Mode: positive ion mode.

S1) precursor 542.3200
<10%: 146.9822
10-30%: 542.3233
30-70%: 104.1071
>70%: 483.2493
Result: Ion C26H50NNaO7P+, likely [M+Na]+ of C26H50NO7P; structure open. Class: Glycerophospholipids. Confidence 0.97. Observed at 408 s.
Fragment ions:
- 542.3233: precursor
- 483.2493: C23H41NaO7P+ loss of C3H9N
- 146.9822: C2H5NaO4P+
- 104.1071: C5H14NO+

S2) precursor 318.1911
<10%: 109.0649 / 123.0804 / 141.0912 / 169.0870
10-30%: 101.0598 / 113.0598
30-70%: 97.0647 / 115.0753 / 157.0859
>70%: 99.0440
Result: Ion C15H28NO6+, likely [M+NH4]+ of C15H24O6; structure open. Confidence 0.88. Observed at 410 s.
Fragment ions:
- 169.0870: C9H13O3+ loss of C6H15NO3
- 157.0859: C8H13O3+ loss of C7H15NO3
- 141.0912: C8H13O2+ loss of C7H15NO4
- 123.0804: C8H11O+ loss of C7H17NO5
- 115.0753: C6H11O2+
- 113.0598: C6H9O2+
- 109.0649: C7H9O+
- 101.0598: C5H9O2+
- 99.0440: C5H7O2+
- 97.0647: C6H9O+
Chance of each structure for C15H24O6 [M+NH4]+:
- CC=COC1C(C2COC(C)(C)O2)OC2OC(C)(C)OC21, p=11%
- none of these, p=89%

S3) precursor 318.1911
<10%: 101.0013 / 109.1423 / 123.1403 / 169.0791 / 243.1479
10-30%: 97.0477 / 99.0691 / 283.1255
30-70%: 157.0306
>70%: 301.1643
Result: Ion C15H28NO6+, likely [M+NH4]+ of C15H24O6; structure open. A better scan would help confirm this. Confidence 0.84. Observed at 411 s.
Fragment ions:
- 301.1643: C15H25O6+ loss of NH3
Chance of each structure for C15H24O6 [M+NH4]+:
- CC=COC1C(C2COC(C)(C)O2)OC2OC(C)(C)OC21, p=10%
- none of these, p=90%

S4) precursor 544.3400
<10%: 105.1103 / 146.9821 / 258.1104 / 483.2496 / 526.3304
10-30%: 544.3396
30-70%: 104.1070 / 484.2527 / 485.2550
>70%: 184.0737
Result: Likely the lipid LPC 20:4 (C28H50NO7P, [M+H]+). Confidence 0.75. Observed at 414 s.
Fragment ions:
- 544.3396: precursor
- 526.3304: C28H49NO6P+ loss of H2O
- 184.0737: C5H15NO4P+
- 104.1070: C5H14NO+

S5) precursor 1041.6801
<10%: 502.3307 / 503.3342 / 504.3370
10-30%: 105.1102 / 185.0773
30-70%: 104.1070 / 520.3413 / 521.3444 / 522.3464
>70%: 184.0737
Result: Tentative composition C52H101N2O14P2+. What was isolated is the M+2 isotope of that ion. Confidence 0.78. Observed at 416 s.

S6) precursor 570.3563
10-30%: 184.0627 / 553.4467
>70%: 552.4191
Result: Tentative composition C30H53NO7P+. A better scan would help confirm this. Some main peaks are unassigned, so the spectrum may be mixed. Observed at 418 s.

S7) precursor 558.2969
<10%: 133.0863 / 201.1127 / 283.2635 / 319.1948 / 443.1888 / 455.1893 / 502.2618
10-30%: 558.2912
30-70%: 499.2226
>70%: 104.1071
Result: Tentative formulas, best first: C23H49N3O8PS+, score 0.12; C33H40N3O5+, score 0.09. Mass differences fit C3H9N to 499.2226. Fragments with one fitting formula: 133.0863 C6H13O3+, 104.1071 C5H14NO+. Observed at 418 s.

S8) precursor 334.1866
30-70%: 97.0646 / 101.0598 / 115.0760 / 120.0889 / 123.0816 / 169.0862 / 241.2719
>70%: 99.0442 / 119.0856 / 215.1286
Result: Ion C15H28NO7+, likely [M+NH4]+ of C15H24O7; structure open. A better scan would help confirm this. Confidence 0.75. Observed at 425 s.
Fragment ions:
- 215.1286: C11H19O4+ loss of C4H9NO3
- 169.0862: C9H13O3+ loss of C6H15NO4
- 123.0816: C8H11O+
- 119.0856: C9H11+
- 115.0760: C6H11O2+
- 101.0598: C5H9O2+
- 99.0442: C5H7O2+
- 97.0646: C6H9O+

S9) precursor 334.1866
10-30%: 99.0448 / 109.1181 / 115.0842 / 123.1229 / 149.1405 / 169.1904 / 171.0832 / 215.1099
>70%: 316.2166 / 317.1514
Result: Tentative composition C15H28NO7+. A better scan would help confirm this. Observed at 426 s.

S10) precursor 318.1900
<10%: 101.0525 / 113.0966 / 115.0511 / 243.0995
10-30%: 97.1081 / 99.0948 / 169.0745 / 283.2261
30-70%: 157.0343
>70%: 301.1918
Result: Ion formula C15H28NO6+; adduct and structure open. A better scan would help confirm this. Some main peaks are unassigned, so the spectrum may be mixed. Observed at 428 s.

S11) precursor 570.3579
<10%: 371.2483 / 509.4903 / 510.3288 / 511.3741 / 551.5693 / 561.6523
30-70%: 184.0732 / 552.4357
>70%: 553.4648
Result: Tentative composition C30H53NO7P+. Some main peaks are unassigned, so the spectrum may be mixed. Observed at 429 s.

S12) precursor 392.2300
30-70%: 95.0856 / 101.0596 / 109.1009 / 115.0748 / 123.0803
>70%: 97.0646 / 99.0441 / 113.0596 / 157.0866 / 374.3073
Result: Tentative composition C18H34NO8+. A better scan would help confirm this. Confidence 0.75. Observed at 430 s.
Fragment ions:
- 157.0866: C8H13O3+
- 123.0803: C8H11O+
- 115.0748: C6H11O2+
- 113.0596: C6H9O2+
- 109.1009: C8H13+
- 101.0596: C5H9O2+
- 99.0441: C5H7O2+
- 97.0646: C6H9O+
- 95.0856: C7H11+

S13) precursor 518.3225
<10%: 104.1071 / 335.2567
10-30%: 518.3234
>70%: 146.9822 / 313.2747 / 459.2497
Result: A weak lead: LPC 16:0, C24H50NO7P, [M+Na]+. Confidence 0.64. Observed at 435 s.
Fragment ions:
- 518.3234: precursor
- 459.2497: C21H41NaO7P+ loss of C3H9N
- 313.2747: C19H37O3+
- 146.9822: C2H5NaO4P+

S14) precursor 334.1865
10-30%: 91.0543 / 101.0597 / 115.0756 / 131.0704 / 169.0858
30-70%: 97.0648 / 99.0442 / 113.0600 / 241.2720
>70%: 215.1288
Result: Ion C15H28NO7+, likely [M+NH4]+ of C15H24O7; structure open. A better scan would help confirm this. Confidence 0.75. Observed at 436 s.
Fragment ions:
- 215.1288: C11H19O4+ loss of C4H9NO3
- 169.0858: C9H13O3+ loss of C6H15NO4
- 131.0704: C6H11O3+
- 115.0756: C6H11O2+
- 113.0600: C6H9O2+
- 101.0597: C5H9O2+
- 99.0442: C5H7O2+
- 97.0648: C6H9O+
- 91.0543: C7H7+

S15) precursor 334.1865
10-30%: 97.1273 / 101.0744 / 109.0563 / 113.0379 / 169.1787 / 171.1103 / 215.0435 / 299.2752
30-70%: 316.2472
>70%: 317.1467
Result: Ion formula C15H28NO7+; adduct and structure open. A better scan would help confirm this. Observed at 437 s.

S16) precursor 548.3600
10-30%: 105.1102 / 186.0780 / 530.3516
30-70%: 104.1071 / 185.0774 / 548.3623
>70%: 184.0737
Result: A weak lead: LPC 20:3, C28H52NO7P, [M+H]+. What was isolated is the M+2 isotope of that ion. Confidence 0.56. Observed at 439 s.

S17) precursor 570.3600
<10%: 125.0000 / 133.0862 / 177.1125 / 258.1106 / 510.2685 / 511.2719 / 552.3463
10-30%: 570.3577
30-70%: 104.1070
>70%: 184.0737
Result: Tentative formulas, best first: C27H57NO7PS+, score 0.12. Fragments with one fitting formula: 133.0862 C6H13O3+, 104.1070 C5H14NO+. Observed at 440 s.

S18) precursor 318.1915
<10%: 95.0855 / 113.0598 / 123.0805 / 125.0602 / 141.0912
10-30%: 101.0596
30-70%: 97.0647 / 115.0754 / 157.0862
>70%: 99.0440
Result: Ion C15H28NO6+, likely [M+NH4]+ of C15H24O6; structure open. Confidence 0.87. Observed at 444 s.
Fragment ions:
- 157.0862: C8H13O3+ loss of C7H15NO3
- 141.0912: C8H13O2+ loss of C7H15NO4
- 125.0602: C7H9O2+ loss of C8H19NO4
- 123.0805: C8H11O+ loss of C7H17NO5
- 115.0754: C6H11O2+
- 113.0598: C6H9O2+
- 101.0596: C5H9O2+
- 99.0440: C5H7O2+
- 97.0647: C6H9O+
- 95.0855: C7H11+
Chance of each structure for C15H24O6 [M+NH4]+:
- CC=COC1C(C2COC(C)(C)O2)OC2OC(C)(C)OC21, p=11%
- none of these, p=89%

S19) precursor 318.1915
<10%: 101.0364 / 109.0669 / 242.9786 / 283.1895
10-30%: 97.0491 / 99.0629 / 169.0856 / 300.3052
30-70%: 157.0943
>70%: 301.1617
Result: Ion formula C15H28NO6+; adduct and structure open. A better scan would help confirm this. Observed at 444 s.

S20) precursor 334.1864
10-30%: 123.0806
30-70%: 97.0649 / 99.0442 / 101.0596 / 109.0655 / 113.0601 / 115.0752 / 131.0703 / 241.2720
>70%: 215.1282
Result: Ion C15H28NO7+, likely [M+NH4]+ of C15H24O7; structure open. A better scan would help confirm this. Confidence 0.75. Observed at 446 s.
Fragment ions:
- 215.1282: C11H19O4+ loss of C4H9NO3
- 131.0703: C6H11O3+
- 123.0806: C8H11O+
- 115.0752: C6H11O2+
- 113.0601: C6H9O2+
- 109.0655: C7H9O+
- 101.0596: C5H9O2+
- 99.0442: C5H7O2+
- 97.0649: C6H9O+

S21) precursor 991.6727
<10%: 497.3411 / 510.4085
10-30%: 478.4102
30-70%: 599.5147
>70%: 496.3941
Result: Ion formula C48H101N2O14P2+; adduct and structure open. A better scan would help confirm this. Confidence 0.96. Observed at 453 s.
Fragment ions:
- 599.5147: C36H72O4P+
- 478.4102: C26H56NO6+

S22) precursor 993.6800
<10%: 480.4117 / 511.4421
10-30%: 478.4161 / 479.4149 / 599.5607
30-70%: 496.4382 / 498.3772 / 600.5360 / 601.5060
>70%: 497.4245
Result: Tentative composition C48H101N2O14P2+. What was isolated is the M+2 isotope of that ion. Confidence 0.85. Observed at 455 s.

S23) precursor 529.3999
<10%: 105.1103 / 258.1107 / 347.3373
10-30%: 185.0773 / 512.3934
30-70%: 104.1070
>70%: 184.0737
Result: Tentative formulas, best first: C25H58N2O7P+, score 0.11. Fragments with one fitting formula: 104.1070 C5H14NO+. Observed at 469 s.

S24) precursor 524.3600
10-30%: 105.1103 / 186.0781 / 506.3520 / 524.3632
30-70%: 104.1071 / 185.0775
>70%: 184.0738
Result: Tentative composition C26H53NO7P+. What was isolated is the M+2 isotope of that ion. Confidence 0.76. Observed at 469 s.

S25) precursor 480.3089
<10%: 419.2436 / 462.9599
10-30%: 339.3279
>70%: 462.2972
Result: Ion C23H47NO7P+, likely [M+H]+ of C23H46NO7P; structure open. Class: Glycerophospholipids. A better scan would help confirm this. Confidence 0.90. Observed at 480 s.
Fragment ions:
- 462.2972: C23H45NO6P+ loss of H2O
- 339.3279: C22H43O2+ loss of CH4NO5P

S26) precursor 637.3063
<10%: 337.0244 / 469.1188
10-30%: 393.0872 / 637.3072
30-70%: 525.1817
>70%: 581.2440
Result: Tentative composition C33H51O8P2+. Another ion of the same compound would help confirm this. Confidence 0.69. Observed at 482 s.
Fragment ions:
- 637.3072: precursor
- 581.2440: C29H43O8P2+ loss of C4H8
- 525.1817: C25H35O8P2+ loss of C8H16
- 469.1188: C21H27O8P2+ loss of C12H24
- 393.0872: C15H23O8P2+
- 337.0244: C11H15O8P2+

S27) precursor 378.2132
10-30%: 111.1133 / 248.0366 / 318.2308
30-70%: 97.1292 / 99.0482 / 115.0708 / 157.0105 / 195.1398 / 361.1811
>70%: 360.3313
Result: Tentative composition C17H32NO8+. A better scan would help confirm this. Observed at 486 s.

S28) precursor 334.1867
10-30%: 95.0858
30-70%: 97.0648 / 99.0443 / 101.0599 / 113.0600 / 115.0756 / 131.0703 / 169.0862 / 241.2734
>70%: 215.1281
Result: Ion C15H28NO7+, likely [M+NH4]+ of C15H24O7; structure open. A better scan would help confirm this. Confidence 0.72. Observed at 486 s.
Fragment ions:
- 215.1281: C11H19O4+ loss of C4H9NO3
- 169.0862: C9H13O3+ loss of C6H15NO4
- 131.0703: C6H11O3+
- 115.0756: C6H11O2+
- 113.0600: C6H9O2+
- 101.0599: C5H9O2+
- 99.0443: C5H7O2+
- 97.0648: C6H9O+
- 95.0858: C7H11+

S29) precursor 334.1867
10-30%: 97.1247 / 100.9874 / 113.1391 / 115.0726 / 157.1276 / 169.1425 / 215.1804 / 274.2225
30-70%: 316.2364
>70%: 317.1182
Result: Tentative composition C15H28NO7+. A better scan would help confirm this. Observed at 487 s.

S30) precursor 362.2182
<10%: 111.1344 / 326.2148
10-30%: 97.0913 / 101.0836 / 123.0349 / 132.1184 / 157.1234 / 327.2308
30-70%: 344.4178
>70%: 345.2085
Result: Tentative composition C17H32NO7+. A better scan would help confirm this. Observed at 487 s.

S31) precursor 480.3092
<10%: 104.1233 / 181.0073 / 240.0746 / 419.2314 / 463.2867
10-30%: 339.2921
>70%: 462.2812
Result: Ion formula C23H47NO7P+; adduct and structure open. A better scan would help confirm this. Observed at 489 s.

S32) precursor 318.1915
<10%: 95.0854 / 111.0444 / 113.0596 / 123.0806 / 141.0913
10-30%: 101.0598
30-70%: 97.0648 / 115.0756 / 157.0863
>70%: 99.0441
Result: Ion C15H28NO6+, likely [M+NH4]+ of C15H24O6; structure open. Confidence 0.87. Observed at 490 s.
Fragment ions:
- 157.0863: C8H13O3+ loss of C7H15NO3
- 141.0913: C8H13O2+ loss of C7H15NO4
- 123.0806: C8H11O+ loss of C7H17NO5
- 115.0756: C6H11O2+
- 113.0596: C6H9O2+
- 111.0444: C6H7O2+
- 101.0598: C5H9O2+
- 99.0441: C5H7O2+
- 97.0648: C6H9O+
- 95.0854: C7H11+
Chance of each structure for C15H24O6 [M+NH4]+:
- CC=COC1C(C2COC(C)(C)O2)OC2OC(C)(C)OC21, p=11%
- none of these, p=89%

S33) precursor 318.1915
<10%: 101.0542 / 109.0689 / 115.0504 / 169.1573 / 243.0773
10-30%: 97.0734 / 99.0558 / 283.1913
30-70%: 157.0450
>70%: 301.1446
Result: Ion formula C15H28NO6+; adduct and structure open. A better scan would help confirm this. Some main peaks are unassigned, so the spectrum may be mixed. Observed at 490 s.

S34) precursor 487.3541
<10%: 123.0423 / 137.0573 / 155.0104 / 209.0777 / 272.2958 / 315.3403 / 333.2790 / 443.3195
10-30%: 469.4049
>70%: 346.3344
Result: Tentative composition C29H47N2O4+. A better scan would help confirm this. Confidence 0.74. Observed at 490 s.
Fragment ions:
- 346.3344: C23H42N2+•

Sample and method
MS platform: LTQ Velos ETD
Study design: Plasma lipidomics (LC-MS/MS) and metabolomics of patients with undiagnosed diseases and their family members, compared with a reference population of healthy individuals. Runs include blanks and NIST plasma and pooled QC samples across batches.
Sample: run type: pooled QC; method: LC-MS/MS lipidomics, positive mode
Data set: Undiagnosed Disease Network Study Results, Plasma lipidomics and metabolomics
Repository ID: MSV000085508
